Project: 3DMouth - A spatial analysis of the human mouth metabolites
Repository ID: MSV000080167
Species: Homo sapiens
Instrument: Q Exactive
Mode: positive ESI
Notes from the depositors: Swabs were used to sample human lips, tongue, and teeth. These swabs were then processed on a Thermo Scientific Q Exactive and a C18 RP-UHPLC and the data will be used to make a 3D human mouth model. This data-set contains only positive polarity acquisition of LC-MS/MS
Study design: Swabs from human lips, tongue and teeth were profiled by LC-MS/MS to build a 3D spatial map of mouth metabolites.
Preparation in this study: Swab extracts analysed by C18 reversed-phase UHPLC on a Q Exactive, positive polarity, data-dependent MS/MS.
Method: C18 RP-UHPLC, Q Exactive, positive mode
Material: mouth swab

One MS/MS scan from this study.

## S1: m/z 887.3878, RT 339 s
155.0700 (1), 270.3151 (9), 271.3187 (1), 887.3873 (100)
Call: Tentative composition C40H64NaO20+. A better scan would help confirm this.
